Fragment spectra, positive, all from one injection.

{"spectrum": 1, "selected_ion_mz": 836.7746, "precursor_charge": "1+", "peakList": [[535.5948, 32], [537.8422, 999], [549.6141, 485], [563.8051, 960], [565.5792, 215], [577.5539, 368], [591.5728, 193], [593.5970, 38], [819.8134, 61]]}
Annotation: Tentative composition C52H102NO6+. This scan alone may not settle the call. Some main peaks are unassigned, so the spectrum may be mixed. tR 28.0 min.

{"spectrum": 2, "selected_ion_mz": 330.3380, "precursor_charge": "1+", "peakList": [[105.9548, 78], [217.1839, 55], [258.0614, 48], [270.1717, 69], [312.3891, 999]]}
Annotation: Tentative composition C20H44NO2+. Some main peaks are unassigned, so the spectrum may be mixed. tR 27.8 min.

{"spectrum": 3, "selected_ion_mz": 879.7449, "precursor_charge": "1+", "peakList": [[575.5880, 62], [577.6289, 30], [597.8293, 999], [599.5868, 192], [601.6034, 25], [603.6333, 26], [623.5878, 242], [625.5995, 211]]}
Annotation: Composition C55H100NaO6+; not identified further. This scan alone may not settle the call. Some main peaks are unassigned, so the spectrum may be mixed. tR 27.9 min.

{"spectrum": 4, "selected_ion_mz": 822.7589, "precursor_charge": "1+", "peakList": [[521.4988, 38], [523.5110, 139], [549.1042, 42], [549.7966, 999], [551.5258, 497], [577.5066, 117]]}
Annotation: Tentative composition C51H100NO6+. Some main peaks are unassigned, so the spectrum may be mixed. tR 27.9 min.

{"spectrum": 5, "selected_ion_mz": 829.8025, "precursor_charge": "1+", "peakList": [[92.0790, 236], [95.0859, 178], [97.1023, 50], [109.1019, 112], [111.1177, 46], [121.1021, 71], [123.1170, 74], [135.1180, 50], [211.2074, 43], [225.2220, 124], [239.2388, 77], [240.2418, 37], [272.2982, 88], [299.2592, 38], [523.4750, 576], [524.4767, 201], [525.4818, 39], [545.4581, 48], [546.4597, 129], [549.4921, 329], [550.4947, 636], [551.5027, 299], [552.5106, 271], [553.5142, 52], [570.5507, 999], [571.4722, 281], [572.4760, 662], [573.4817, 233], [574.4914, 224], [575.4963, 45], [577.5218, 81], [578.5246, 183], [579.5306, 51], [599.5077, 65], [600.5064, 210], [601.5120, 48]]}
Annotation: Fragments with one fitting formula: 121.1021 C9H13+, 109.1019 C8H13+, 95.0859 C7H11+. Formula: undetermined. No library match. tR 27.9 min.

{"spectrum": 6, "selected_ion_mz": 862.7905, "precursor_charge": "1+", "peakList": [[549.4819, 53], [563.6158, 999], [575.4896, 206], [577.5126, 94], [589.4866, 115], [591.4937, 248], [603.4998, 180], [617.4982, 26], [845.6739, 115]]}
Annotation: Ion C54H104NO6+, likely [M+NH4]+ of C54H100O6; structure open. Class: Glycerolipids. tR 28.0 min.
Peak formulas, by exact mass: 563.6158 C39H79O+

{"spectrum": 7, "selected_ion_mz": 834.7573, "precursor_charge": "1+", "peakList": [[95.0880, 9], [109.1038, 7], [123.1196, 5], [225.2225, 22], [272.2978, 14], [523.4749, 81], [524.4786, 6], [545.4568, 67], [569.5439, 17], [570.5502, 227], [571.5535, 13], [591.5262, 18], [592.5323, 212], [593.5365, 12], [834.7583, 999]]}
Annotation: Tentative composition C52H100NO6+. This scan alone may not settle the call. tR 27.9 min.
Peak formulas, by exact mass: 225.2225 C15H29O+; 523.4749 C33H63O4+; 570.5502 C35H72NO4+; 592.5323 C37H70NO4+; 834.7583 C52H100NO6+ precursor

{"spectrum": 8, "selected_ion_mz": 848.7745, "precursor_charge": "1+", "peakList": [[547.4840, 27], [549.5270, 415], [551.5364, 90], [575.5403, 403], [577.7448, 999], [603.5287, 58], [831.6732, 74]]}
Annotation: Tentative composition C53H102NO6+. tR 27.9 min.

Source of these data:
Species: Homo sapiens
MS platform: LTQ Orbitrap Velos
Preparation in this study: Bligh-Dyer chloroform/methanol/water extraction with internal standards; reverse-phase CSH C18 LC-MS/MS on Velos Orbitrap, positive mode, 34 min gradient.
Strain: HEK293T
Material: cells
Time: 48 h
Treatment: viral protein E plasmid
Title: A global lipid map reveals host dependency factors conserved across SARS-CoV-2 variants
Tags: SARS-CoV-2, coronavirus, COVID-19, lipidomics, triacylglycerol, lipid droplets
